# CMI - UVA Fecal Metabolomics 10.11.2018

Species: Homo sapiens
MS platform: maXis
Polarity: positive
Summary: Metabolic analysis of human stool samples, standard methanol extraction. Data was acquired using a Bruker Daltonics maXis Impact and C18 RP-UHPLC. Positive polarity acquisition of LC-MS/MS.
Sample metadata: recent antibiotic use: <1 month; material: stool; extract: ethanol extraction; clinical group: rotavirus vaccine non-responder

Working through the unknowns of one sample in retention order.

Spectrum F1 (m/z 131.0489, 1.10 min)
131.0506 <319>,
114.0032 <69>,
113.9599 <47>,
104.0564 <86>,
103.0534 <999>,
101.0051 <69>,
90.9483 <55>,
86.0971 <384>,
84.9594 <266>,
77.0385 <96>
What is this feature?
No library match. No confident formula. Precursor loses CO to 103.0534. By mass alone: 77.0385 C6H5+.

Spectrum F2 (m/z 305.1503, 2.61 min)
305.1505 <999> <C16H21N2O4+ precursor>,
303.1974 <32>,
303.1704 <26>,
186.0942 <38>,
185.0934 <346>,
125.0710 <35> <C6H9N2O+ loss of C10H12O3>,
122.0681 <23>,
121.0650 <465> <C8H9O+ loss of C8H12N2O3>,
93.0677 <56>,
83.0592 <35>
Which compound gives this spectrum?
Likely formula C16H20N2O4 ([M+H]+, ion C16H21N2O4+).

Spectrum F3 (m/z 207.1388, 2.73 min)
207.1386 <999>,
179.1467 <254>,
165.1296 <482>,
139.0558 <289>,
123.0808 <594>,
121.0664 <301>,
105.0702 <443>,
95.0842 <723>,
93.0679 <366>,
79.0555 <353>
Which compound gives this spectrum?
Tentative composition C13H19O2+. May be an in-source fragment. Much of the strong signal is not assigned to this ion.

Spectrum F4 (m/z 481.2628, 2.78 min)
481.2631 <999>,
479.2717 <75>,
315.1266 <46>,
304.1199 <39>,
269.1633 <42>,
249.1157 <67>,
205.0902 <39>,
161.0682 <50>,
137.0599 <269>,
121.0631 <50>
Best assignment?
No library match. No confident formula. By mass alone: 137.0599 C8H9O2+.

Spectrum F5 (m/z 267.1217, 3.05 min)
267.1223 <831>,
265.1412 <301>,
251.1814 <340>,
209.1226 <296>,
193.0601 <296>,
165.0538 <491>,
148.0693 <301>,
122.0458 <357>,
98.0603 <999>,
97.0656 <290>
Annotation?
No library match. No confident formula. By mass alone: 98.0603 C5H8NO+.

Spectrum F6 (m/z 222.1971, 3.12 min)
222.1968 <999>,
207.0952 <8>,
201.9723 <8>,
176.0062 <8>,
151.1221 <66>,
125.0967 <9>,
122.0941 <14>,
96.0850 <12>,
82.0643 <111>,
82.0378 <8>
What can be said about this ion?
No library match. No confident formula.

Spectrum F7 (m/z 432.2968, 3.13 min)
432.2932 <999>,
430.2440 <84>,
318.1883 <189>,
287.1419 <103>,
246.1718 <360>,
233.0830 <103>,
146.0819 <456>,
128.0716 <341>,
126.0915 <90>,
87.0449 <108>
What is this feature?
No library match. No confident formula. By mass alone: 126.0915 C7H12NO+.

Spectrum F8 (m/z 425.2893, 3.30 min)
423.2345 <226>,
371.2588 <399> <C24H35O3+ loss of 3 H2O>,
354.2573 <156>,
353.2478 <999> <C24H33O2+ loss of H8O4>,
169.1013 <249> <C13H13+>,
157.1021 <220> <C12H13+>,
129.0692 <161> <C10H9+>,
119.0834 <159>,
109.1008 <208> <C8H13+>,
93.0692 <207> <C7H9+>
Annotation?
Tentative composition C24H41O6+. Likely class: Steroids and steroid derivatives.

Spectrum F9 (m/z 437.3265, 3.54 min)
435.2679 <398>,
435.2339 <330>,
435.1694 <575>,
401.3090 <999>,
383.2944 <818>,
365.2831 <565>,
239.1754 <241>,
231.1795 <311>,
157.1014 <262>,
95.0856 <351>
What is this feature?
Tentative composition C26H45O5+.

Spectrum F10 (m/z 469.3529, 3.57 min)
416.3259 <179>,
415.3209 <351> <C27H43O3+ loss of 3 H2O>,
397.3138 <258>,
372.2618 <302>,
371.2594 <999> <C24H35O3+ loss of C3H14O3>,
261.1084 <324>,
183.1186 <147>,
180.1029 <144>,
107.0851 <181> <C8H11+>,
81.0693 <237> <C6H9+>
Which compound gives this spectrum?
Tentative composition C27H49O6+. Likely class: Steroids and steroid derivatives.
Ranked candidates for C27H48O6 [M+H]+: 0.15 CC(CO)CCCC(C)C1C(O)C(O)C2C3CC(O)C4(O)CC(O)CCC4(C)C3CCC12C | 0.11 Scymnol, CC(CCC(O)C(CO)CO)C1CCC2C3C(O)CC4CC(O)CCC4(C)C3CC(O)C12C | 0.10 5alpha-cholestan-3beta,6alpha,8,15beta,16beta,26-hexol, CC(CO)CCCC(C)C1C(O)C(O)C2C1(C)CCC1C3(C)CCC(O)CC3C(O)CC12O | 0.64 none of these

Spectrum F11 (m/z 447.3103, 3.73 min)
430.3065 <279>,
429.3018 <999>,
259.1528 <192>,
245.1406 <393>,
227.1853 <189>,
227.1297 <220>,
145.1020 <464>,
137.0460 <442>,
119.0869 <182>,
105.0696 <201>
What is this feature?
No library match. No confident formula. By mass alone: 137.0460 C5H5N4O+, 105.0696 C8H9+.

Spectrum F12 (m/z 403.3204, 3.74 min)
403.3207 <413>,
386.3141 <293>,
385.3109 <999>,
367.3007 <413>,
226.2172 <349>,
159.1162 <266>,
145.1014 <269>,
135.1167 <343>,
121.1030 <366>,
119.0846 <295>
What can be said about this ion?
Composition C26H43O3+; not identified further.

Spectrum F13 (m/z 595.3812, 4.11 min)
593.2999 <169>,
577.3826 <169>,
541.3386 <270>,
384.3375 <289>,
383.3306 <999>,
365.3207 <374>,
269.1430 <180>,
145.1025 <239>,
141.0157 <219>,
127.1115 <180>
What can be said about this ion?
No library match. No confident formula. By mass alone: 127.1115 C8H15O+.

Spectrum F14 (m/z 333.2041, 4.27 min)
333.2036 <292> <C18H30NaO4+ precursor>,
236.1926 <36>,
217.1259 <49>,
203.1088 <36>,
199.0258 <35>,
150.0639 <117>,
149.0605 <999> <C9H9O2+ loss of C9H21NaO2>,
138.1022 <38>,
105.0323 <225>,
77.0378 <50> <C6H5+>
Identity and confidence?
Tentative composition C18H30NaO4+. This ion alone may not settle the call.

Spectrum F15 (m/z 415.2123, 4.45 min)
355.2635 <64>,
231.0897 <49>,
169.0979 <55>,
135.0810 <90> <C9H11O+>,
135.0562 <36>,
120.0890 <101>,
119.0851 <999> <C9H11+>,
107.0853 <70> <C8H11+>,
97.1012 <45> <C7H13+>,
79.0532 <38>
Best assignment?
Likely formula C24H30O6 ([M+H]+, ion C24H31O6+).
Ranked candidates for C24H30O6 [M+H]+: 0.11 Austinoneol, C=C1C2(C)CC3=C(C)C4(C=CC(=O)OC4(C)C)CCC3(C)C1(C(=O)OC)C(=O)C2O | 0.89 none of these

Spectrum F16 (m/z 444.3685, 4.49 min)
444.3705 <999> <C25H50NO5+ precursor>,
442.3515 <31>,
367.2825 <65>,
351.1819 <32>,
225.8587 <30>,
145.1017 <45> <C11H13+>,
132.1001 <69>,
125.0938 <31>,
119.0834 <34>,
85.0283 <312> <C4H5O2+>
Identity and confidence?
Composition C25H50NO5+; not identified further. A better scan would help confirm this.

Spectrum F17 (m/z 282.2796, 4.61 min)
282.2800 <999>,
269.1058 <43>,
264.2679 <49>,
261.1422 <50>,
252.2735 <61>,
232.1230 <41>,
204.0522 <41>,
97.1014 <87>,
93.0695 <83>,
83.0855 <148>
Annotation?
Composition C18H36NO+; not identified further.

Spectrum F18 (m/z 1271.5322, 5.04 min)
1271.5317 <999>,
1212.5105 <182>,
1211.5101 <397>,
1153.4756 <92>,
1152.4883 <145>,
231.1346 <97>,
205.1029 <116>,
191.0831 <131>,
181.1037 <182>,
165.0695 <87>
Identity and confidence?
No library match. No confident formula. Precursor loses C2H4O2 to 1211.5101.

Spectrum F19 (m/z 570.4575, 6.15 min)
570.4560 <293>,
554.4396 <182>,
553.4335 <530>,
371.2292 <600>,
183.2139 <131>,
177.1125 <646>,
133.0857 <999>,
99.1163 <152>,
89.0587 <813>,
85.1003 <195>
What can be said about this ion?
Likely formula C29H60O9 ([M+NH4]+, ion C29H64NO9+).

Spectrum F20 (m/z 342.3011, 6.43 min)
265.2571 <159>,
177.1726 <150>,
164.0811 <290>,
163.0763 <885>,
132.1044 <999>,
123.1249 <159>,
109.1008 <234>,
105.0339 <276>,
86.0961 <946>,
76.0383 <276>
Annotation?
Composition C20H40NO3+; not identified further.

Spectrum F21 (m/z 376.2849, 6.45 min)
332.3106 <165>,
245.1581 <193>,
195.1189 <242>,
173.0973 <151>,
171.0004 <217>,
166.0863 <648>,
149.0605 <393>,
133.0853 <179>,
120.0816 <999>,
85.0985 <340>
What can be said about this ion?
Composition C23H38NO3+; not identified further.

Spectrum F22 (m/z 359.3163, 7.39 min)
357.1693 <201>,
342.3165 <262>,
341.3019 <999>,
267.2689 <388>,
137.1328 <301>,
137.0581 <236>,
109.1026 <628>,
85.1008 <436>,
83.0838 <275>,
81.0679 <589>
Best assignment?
Composition C21H43O4+; not identified further. Much of the strong signal is not assigned to this ion.

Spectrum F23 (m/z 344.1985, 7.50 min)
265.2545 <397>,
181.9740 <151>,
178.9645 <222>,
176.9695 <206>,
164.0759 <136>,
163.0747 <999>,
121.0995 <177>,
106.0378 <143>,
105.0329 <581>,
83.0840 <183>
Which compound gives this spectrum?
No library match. No confident formula.

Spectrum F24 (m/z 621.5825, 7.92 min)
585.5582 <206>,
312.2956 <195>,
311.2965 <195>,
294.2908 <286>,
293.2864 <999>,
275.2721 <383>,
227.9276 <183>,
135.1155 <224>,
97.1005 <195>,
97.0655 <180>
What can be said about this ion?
Tentative composition C40H77O4+.

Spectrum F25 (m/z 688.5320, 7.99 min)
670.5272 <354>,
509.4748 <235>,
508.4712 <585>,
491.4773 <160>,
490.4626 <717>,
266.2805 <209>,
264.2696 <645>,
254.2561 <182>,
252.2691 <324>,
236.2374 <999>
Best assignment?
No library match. Formula candidates: C45H70NO4+ 0.35.

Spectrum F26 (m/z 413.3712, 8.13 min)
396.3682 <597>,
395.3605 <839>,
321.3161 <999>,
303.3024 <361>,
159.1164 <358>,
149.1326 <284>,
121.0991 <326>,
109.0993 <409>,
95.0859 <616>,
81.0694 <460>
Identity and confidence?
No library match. No confident formula. Precursor loses H2O to 395.3605. By mass alone: 159.1164 C12H15+, 149.1326 C11H17+, 95.0859 C7H11+.

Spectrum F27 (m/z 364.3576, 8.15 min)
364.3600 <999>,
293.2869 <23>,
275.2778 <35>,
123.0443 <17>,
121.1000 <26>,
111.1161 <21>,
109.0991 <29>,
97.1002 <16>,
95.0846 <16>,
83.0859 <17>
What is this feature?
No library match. No confident formula. By mass alone: 123.0443 C7H7O2+, 83.0859 C6H11+.

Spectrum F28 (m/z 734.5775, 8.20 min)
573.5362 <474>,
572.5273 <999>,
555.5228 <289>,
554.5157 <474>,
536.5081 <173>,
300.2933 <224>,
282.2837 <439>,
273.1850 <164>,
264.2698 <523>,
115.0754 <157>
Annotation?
Tentative composition C40H80NO10+.

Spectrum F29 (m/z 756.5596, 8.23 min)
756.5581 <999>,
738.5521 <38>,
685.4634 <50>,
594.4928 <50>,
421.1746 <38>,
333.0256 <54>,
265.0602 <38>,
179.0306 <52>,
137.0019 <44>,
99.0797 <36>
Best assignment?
Tentative composition C40H79NNaO10+. This ion alone may not settle the call.

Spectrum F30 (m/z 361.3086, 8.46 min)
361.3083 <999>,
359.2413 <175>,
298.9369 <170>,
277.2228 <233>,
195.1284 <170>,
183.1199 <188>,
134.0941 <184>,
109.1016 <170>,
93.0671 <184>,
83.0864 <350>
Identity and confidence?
Composition C22H42NaO2+; not identified further. This ion alone may not settle the call.

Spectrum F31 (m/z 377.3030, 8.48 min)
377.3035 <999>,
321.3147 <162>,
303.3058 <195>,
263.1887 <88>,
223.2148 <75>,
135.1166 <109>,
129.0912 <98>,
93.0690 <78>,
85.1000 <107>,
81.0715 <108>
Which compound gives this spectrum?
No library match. No confident formula. By mass alone: 135.1166 C10H15+, 129.0912 C7H13O2+.

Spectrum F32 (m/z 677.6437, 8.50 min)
675.6310 <438>,
642.6331 <100>,
641.6215 <122> <C44H81O2+ loss of 2 H2O>,
339.3264 <262> <C22H43O2+>,
322.3208 <207>,
321.3157 <999> <C22H41O+>,
303.3074 <201>,
185.1547 <99>,
97.1006 <149> <C7H13+>,
83.0847 <110> <C6H11+>
Which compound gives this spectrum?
Tentative composition C44H85O4+.

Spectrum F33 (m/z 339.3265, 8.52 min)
337.1066 <999>,
321.3144 <535> <C22H41O+ loss of H2O>,
303.3043 <594> <C22H39+ loss of 2 H2O>,
149.1330 <432> <C11H17+ loss of C11H26O2>,
139.1100 <438>,
135.1177 <582> <C10H15+>,
97.1015 <899> <C7H13+>,
85.0999 <641>,
83.0849 <518> <C6H11+>,
81.0702 <609> <C6H9+>
What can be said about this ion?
Likely formula C22H42O2 ([M+H]+, ion C22H43O2+).

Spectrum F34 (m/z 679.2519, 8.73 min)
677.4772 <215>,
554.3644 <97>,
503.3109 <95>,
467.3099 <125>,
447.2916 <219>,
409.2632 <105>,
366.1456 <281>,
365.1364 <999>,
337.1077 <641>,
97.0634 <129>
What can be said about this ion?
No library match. No confident formula.
